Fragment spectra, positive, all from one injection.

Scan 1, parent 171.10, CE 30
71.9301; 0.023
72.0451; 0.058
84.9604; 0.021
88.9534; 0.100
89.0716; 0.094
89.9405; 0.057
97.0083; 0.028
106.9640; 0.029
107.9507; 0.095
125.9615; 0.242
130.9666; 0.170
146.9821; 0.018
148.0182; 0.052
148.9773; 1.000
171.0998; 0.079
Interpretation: Not annotated. The spectrum may be mixed. Elutes at 7.5 min.

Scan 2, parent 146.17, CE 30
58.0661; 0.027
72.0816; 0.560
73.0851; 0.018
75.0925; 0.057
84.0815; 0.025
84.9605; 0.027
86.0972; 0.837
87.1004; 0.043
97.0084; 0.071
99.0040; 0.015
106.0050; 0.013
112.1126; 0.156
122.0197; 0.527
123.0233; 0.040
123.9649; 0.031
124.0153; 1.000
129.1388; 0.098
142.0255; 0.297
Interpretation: No annotation. Elutes at 7.4 min.

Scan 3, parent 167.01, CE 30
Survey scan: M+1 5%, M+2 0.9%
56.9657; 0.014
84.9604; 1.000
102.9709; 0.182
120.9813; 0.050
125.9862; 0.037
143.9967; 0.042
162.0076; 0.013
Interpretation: Reads as calcium adduct ion (CaC3H8N2O2Na+). Elutes at 7.4 min.

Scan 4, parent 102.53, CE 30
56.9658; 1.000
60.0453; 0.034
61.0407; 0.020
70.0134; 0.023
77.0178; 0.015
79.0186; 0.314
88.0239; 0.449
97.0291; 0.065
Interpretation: No annotation. The spectrum may be mixed. Elutes at 7.2 min.

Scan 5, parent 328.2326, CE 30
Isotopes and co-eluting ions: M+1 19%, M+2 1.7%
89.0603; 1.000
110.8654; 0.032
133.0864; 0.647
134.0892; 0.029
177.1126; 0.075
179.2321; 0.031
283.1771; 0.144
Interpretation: Fragments with one fitting formula: 89.0603 C4H9O2+. Elutes at 7.5 min.

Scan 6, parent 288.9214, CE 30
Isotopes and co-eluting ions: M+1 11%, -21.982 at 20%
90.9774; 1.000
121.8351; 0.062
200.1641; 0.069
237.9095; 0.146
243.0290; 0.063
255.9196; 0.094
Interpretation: Likely inorganic or metal-containing ion. Elutes at 7.3 min.

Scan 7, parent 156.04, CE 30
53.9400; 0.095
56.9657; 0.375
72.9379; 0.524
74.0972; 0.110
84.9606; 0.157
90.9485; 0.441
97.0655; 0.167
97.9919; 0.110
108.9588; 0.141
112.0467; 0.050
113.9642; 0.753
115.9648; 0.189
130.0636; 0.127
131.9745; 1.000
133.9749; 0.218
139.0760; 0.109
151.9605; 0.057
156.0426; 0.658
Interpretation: No annotation. Elutes at 7.5 min.

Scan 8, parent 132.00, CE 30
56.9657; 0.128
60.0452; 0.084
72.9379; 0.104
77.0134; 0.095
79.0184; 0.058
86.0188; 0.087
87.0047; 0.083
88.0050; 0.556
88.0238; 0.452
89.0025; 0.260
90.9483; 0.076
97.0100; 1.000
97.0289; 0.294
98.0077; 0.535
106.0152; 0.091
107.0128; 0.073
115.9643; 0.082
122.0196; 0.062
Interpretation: Not annotated. Elutes at 7.5 min.

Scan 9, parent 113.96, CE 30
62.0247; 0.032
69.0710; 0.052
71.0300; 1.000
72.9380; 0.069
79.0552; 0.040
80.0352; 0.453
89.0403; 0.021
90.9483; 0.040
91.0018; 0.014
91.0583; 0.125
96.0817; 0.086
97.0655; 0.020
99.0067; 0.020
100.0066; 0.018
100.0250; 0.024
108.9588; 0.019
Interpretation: Unassigned. Elutes at 7.4 min.

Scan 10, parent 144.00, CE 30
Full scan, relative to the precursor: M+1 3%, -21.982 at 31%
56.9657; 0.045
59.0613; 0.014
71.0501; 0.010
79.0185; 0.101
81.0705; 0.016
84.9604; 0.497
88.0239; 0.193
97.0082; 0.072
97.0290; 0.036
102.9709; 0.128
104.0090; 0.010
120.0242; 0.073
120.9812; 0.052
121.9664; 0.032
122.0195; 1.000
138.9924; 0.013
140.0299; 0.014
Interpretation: Likely inorganic or metal-containing ion. This scan alone may not settle the call. Elutes at 7.1 min.

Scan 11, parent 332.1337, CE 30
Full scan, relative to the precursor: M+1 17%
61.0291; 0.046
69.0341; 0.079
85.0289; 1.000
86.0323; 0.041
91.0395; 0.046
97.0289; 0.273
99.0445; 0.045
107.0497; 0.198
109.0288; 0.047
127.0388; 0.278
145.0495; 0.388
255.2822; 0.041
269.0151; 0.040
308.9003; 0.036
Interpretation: Fragments with one fitting formula: 85.0289 C4H5O2+, 69.0341 C4H5O+. Elutes at 7.3 min.

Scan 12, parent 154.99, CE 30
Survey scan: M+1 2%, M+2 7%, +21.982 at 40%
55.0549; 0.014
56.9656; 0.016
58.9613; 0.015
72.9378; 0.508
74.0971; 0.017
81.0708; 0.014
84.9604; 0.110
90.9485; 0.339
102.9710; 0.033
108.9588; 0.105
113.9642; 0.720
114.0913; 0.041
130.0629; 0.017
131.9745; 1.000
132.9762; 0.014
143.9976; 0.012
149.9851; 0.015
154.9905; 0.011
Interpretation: Likely inorganic or metal-containing ion. Elutes at 7.3 min.

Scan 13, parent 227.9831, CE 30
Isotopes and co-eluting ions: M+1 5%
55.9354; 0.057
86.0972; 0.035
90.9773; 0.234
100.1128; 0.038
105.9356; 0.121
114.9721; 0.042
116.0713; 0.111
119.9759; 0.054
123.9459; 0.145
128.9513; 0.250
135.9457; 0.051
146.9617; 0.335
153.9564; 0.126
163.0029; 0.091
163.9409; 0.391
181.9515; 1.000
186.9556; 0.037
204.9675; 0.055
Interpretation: Likely inorganic or metal-containing ion. Elutes at 7.4 min.

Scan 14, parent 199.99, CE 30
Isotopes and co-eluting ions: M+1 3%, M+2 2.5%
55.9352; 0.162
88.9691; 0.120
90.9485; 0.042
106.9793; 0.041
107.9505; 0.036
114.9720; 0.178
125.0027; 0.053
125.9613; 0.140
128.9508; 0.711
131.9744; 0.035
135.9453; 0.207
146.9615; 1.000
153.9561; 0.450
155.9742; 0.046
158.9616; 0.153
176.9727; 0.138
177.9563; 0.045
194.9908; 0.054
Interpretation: Likely inorganic or metal-containing ion. Elutes at 7.1 min.

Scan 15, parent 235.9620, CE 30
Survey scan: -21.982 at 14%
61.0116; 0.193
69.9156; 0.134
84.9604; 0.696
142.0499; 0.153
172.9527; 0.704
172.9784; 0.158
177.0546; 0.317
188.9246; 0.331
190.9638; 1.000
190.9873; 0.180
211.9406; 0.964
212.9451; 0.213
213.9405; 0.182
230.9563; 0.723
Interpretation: Likely inorganic or metal-containing ion. Elutes at 7.4 min.

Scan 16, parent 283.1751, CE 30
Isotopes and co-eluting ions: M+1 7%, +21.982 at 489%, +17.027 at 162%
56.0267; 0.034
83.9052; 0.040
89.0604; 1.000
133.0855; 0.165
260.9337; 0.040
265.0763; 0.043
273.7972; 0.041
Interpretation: Fragments with one fitting formula: 89.0604 C4H9O2+. Elutes at 7.5 min.

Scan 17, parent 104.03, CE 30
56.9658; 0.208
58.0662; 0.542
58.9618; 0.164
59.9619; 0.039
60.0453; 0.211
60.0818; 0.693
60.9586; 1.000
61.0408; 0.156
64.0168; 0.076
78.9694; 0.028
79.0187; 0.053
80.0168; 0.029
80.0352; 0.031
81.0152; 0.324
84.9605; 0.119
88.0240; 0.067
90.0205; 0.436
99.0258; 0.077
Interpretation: Unknown. The spectrum may be mixed. Elutes at 7.2 min.

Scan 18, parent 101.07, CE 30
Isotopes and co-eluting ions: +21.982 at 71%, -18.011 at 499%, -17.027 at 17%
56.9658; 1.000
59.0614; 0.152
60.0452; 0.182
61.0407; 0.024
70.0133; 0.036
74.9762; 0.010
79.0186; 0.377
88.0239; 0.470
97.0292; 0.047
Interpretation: Fragments with one fitting formula: 60.0452 C2H6NO+, 59.0614 C2H7N2+. Elutes at 7.4 min.

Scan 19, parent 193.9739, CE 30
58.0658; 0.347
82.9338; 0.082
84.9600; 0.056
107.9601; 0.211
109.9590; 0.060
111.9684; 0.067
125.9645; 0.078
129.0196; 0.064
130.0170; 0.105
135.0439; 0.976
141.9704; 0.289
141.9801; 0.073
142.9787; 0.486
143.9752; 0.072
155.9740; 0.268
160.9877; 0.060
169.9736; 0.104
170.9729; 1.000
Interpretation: Likely inorganic or metal-containing ion. The spectrum may be mixed. Elutes at 7.3 min.

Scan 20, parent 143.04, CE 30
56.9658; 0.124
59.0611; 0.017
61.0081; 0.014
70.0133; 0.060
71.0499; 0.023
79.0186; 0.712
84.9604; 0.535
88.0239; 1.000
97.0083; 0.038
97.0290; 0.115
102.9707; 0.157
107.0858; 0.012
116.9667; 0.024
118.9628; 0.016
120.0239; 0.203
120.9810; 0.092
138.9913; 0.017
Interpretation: Not annotated. The spectrum may be mixed. Elutes at 7.3 min.

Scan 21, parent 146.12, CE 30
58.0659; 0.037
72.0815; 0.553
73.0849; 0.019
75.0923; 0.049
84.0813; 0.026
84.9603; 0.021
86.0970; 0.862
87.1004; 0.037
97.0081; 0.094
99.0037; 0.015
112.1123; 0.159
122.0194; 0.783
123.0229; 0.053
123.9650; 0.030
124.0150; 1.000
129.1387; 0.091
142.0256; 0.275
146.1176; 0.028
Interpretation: Fragments with one fitting formula: 86.0970 C5H12N+, 72.0815 C4H10N+. The spectrum may be mixed. Elutes at 7.4 min.

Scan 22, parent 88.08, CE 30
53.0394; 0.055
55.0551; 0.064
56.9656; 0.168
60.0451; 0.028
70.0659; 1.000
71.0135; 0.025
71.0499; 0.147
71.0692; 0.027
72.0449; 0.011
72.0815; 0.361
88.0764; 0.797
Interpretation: No confident match or formula. The spectrum may be mixed. Elutes at 7.4 min.

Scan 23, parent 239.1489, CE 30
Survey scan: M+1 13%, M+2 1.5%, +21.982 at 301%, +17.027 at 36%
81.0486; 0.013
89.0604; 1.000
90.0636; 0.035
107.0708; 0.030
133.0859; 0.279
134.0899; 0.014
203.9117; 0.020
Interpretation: Fragments with one fitting formula: 89.0604 C4H9O2+. Elutes at 7.2 min.

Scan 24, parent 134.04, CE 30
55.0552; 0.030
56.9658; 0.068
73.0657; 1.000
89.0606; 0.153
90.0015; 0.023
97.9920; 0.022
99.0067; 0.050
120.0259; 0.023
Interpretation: Fragments with one fitting formula: 89.0606 C4H9O2+, 73.0657 C4H9O+. Elutes at 7.2 min.

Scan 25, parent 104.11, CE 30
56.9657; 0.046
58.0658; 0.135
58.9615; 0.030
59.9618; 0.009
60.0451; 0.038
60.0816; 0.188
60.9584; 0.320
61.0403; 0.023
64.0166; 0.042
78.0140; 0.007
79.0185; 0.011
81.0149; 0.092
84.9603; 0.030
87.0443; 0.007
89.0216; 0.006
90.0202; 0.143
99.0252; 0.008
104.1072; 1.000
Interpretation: Unassigned. The spectrum may be mixed. Elutes at 7.1 min.

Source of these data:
Organism: Zea mays
Acquired on: Thermo Q Exactive Orbitrap
Method: positive mode
Time: 16 days after pollination
Treatment: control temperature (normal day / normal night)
Material: Maize kernel
This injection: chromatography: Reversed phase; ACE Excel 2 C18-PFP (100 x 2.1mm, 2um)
Data set: 2014 Biotron Experiment Metabolites
Accession: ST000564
